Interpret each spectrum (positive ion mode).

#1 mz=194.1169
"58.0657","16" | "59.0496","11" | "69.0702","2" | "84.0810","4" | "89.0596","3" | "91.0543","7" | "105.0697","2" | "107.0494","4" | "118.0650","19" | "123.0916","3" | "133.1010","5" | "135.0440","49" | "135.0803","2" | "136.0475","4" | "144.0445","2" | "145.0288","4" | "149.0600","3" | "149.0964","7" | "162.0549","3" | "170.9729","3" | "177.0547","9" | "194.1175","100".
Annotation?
Ion C11H16NO2+, likely [M+H]+ of C11H15NO2; structure open. Confidence 0.82. Elutes at 1.8 min.

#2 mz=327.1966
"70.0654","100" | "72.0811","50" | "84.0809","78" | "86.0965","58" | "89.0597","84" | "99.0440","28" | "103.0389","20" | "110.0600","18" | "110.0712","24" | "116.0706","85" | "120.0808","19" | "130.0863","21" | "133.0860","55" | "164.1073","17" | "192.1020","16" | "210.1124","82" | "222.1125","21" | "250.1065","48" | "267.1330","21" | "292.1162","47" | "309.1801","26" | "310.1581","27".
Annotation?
Low-mass fragments fit 116.0706 C5H10NO2+, 89.0597 C4H9O2+, 86.0965 C5H12N+, 84.0809 C5H10N+, 70.0654 C4H8N+. Elutes at 1.8 min.

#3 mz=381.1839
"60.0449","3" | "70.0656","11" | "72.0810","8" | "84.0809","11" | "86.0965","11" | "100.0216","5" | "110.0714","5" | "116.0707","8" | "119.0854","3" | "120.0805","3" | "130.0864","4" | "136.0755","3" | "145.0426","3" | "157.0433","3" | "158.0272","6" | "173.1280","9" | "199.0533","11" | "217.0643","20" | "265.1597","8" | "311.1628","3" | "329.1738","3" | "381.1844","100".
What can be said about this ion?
Low-mass fragments fit 116.0707 C5H10NO2+, 86.0965 C5H12N+, 84.0809 C5H10N+, 72.0810 C4H10N+, 70.0656 C4H8N+. Elutes at 1.8 min.

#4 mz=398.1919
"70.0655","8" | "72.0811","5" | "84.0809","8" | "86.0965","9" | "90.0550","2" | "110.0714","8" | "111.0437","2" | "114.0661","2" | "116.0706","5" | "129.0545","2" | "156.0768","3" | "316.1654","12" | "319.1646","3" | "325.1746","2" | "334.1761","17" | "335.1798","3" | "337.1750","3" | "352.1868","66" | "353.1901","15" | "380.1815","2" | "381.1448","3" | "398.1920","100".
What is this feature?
Ion formula probably C18H28N3O7+. Confidence 0.64. Elutes at 1.8 min.

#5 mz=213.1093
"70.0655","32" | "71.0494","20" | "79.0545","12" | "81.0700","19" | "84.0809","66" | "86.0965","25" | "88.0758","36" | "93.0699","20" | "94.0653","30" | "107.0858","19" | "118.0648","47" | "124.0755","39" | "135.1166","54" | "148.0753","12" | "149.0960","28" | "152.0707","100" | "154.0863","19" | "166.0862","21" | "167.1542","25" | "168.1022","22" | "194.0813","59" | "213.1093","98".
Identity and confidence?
Low-mass fragments fit 118.0648 C8H8N+, 94.0653 C6H8N+, 88.0758 C4H10NO+, 84.0809 C5H10N+. Elutes at 1.8 min.

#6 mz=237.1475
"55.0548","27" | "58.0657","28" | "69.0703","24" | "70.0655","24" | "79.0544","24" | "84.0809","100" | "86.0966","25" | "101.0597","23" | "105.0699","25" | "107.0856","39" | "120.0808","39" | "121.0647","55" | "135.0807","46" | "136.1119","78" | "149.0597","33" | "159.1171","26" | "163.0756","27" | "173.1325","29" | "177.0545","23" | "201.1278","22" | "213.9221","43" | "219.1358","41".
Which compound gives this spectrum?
Neutral losses: 2 H2O to 201.1278, CH2O2 + H2O to 173.1325. Low-mass fragments fit 173.1325 C13H17+, 107.0856 C8H11+, 84.0809 C5H10N+, 58.0657 C3H8N+, 55.0548 C4H7+. Elutes at 1.9 min.

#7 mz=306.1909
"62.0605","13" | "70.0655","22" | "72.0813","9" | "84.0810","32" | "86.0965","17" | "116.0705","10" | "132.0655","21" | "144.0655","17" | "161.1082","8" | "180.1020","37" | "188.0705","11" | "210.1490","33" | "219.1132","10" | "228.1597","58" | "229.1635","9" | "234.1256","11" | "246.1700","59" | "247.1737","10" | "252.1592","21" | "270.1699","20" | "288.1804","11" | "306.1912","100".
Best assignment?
Ion C14H28NO6+, likely [M+H]+ of C14H27NO6; structure open. Confidence 0.88. Elutes at 1.9 min.

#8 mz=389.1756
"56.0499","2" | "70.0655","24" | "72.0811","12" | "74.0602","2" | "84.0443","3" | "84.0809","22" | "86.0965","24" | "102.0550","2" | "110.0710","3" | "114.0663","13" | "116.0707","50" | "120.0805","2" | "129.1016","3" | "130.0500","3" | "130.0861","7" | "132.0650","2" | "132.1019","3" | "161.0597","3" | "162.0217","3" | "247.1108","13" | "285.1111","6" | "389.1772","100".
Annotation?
Low-mass fragments fit 116.0707 C5H10NO2+, 86.0965 C5H12N+, 84.0809 C5H10N+, 72.0811 C4H10N+, 70.0655 C4H8N+. Elutes at 1.8 min.

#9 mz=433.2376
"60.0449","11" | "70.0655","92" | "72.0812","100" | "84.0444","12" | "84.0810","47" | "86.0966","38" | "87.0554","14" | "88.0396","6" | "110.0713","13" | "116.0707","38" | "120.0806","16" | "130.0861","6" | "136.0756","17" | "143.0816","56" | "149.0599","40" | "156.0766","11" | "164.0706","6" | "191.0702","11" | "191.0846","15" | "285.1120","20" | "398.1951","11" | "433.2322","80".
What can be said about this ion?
Low-mass fragments fit 116.0707 C5H10NO2+, 86.0966 C5H12N+, 84.0810 C5H10N+, 72.0812 C4H10N+, 70.0655 C4H8N+. Elutes at 1.9 min.

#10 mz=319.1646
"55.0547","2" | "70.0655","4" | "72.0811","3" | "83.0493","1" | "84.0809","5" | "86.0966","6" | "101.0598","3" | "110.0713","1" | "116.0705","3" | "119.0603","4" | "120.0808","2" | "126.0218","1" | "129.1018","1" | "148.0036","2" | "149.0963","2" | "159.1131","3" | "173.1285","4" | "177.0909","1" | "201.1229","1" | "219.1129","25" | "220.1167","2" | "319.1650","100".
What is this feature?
Ion C17H23N2O4+, likely [M+H]+ of C17H22N2O4; structure open. A better scan would help confirm this. Confidence 0.71. Elutes at 1.8 min.

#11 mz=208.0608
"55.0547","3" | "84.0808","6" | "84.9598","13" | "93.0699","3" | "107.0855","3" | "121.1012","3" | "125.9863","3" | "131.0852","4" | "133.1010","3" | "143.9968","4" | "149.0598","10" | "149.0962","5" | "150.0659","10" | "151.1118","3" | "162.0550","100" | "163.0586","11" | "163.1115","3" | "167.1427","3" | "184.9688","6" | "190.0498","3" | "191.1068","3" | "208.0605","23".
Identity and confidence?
Ion C10H10NO4+, likely [M+H]+ of C10H9NO4; structure open. A better scan would help confirm this. Confidence 0.84. Elutes at 1.8 min.

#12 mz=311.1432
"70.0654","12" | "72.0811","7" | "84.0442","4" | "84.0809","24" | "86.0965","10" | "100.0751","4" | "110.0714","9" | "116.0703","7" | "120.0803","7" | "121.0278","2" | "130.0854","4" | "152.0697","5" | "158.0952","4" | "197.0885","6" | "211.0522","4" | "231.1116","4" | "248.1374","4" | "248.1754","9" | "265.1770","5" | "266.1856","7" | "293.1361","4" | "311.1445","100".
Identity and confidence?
Formula candidates: C11H23N2O8+ (71% of fragment height). Low-mass fragments fit 116.0703 C5H10NO2+, 86.0965 C5H12N+, 84.0809 C5H10N+, 72.0811 C4H10N+, 70.0654 C4H8N+. Elutes at 1.8 min.

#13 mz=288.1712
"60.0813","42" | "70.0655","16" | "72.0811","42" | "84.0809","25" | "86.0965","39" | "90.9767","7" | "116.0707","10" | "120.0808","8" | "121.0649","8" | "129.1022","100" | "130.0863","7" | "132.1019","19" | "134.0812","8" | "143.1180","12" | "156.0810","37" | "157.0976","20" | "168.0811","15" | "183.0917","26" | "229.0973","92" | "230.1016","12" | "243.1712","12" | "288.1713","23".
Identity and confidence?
Formula candidates: C16H22N3O2+ (87% of fragment height). Neutral losses: C3H9N to 229.0973. Low-mass fragments fit 156.0810 C11H10N+, 86.0965 C5H12N+, 84.0809 C5H10N+, 72.0811 C4H10N+, 60.0813 C3H10N+. Elutes at 1.8 min.

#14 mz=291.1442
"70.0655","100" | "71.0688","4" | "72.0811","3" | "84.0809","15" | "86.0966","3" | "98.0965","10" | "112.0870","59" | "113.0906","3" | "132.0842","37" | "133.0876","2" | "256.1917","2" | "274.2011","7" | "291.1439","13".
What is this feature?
Ion formula probably C14H19N4O3+. The call may need more than this one scan. Confidence 0.54. Elutes at 1.9 min.

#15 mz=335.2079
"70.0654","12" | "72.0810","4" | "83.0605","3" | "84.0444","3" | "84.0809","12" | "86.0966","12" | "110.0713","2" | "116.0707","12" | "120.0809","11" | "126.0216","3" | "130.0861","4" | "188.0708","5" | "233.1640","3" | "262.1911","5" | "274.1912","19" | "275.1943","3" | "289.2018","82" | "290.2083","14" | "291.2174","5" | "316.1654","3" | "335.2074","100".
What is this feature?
Ion formula probably C17H27N4O3+. A better scan would help confirm this. Confidence 0.78. Elutes at 1.9 min.

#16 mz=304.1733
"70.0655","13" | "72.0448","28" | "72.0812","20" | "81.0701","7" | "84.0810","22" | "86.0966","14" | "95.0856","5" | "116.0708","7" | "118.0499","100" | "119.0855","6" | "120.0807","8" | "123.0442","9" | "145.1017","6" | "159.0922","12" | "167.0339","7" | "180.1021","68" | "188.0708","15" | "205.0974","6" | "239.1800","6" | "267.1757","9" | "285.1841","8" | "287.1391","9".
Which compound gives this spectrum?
Formula candidates: C14H26NO6+ (70% of fragment height). Low-mass fragments fit 86.0966 C5H12N+, 84.0810 C5H10N+, 72.0812 C4H10N+, 72.0448 C3H6NO+, 70.0655 C4H8N+. Elutes at 1.9 min.

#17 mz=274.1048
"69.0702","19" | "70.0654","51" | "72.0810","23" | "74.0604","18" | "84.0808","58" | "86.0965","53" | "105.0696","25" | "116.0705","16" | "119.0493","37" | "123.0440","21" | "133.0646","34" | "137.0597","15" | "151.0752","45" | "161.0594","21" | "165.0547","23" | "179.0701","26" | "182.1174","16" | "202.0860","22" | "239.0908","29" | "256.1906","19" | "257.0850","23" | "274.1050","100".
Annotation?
Ion C13H17NNaO4+, likely [M+Na]+ of C13H17NO4; structure open. This ion alone may not settle the call. Confidence 0.87. Elutes at 1.8 min.

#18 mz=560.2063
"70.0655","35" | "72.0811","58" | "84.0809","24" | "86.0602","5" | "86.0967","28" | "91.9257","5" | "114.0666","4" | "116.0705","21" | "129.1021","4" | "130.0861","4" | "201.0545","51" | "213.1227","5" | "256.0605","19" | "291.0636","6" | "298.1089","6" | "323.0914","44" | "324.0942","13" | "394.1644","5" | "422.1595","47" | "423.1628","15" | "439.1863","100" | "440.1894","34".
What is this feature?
Low-mass fragments fit 116.0705 C5H10NO2+, 86.0967 C5H12N+, 84.0809 C5H10N+, 72.0811 C4H10N+, 70.0655 C4H8N+. Elutes at 1.9 min.

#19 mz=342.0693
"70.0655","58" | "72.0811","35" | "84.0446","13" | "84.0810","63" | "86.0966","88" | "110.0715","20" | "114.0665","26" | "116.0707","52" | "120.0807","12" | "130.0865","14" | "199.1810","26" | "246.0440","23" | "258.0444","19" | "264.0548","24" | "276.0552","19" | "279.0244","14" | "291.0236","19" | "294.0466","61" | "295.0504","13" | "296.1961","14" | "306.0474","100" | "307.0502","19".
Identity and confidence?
Neutral losses: 2 H2O to 306.0474. Low-mass fragments fit 116.0707 C5H10NO2+, 86.0966 C5H12N+, 84.0810 C5H10N+, 72.0811 C4H10N+, 70.0655 C4H8N+. Elutes at 1.9 min.

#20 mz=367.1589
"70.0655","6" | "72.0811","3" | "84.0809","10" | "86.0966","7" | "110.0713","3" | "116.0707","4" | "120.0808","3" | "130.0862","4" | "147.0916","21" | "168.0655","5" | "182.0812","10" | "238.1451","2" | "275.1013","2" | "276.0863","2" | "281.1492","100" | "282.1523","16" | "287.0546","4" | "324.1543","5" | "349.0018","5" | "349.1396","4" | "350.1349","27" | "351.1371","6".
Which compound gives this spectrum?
Ion formula probably C16H23N4O6+. A better scan would help confirm this. Confidence 0.73. Elutes at 1.8 min.

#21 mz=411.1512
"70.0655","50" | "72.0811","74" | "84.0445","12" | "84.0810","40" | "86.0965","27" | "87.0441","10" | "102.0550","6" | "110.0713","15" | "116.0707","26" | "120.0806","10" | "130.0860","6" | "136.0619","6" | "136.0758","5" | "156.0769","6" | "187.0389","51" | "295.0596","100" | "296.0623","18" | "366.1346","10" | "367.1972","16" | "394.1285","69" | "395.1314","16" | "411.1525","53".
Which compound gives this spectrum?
Formula candidates: C20H24N2NaO6+ (83% of fragment height). Low-mass fragments fit 116.0707 C5H10NO2+, 86.0965 C5H12N+, 84.0810 C5H10N+, 72.0811 C4H10N+, 70.0655 C4H8N+. Elutes at 1.8 min.

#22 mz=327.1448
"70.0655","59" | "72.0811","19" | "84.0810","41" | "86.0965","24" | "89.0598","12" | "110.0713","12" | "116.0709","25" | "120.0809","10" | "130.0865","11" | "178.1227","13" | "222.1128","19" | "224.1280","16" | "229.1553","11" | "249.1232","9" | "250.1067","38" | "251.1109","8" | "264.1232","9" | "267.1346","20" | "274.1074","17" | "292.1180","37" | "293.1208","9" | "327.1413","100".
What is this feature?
Formula candidates: C17H19N4O3+ (81% of fragment height). If right, neutral C17H18N4O3, [M+H]+. Low-mass fragments fit 116.0709 C5H10NO2+, 86.0965 C5H12N+, 84.0810 C5H10N+, 72.0811 C4H10N+, 70.0655 C4H8N+. Elutes at 1.9 min.

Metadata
Species: Mus musculus
Mass spectrometer: Q Exactive
Study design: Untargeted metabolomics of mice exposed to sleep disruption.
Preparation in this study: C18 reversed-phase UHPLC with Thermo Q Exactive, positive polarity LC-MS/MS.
Strain: C57BL/6N
Treatment: sleep disruption (group not specified)
Method: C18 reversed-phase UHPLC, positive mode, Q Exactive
Data set: ONR MouseStudy
Repository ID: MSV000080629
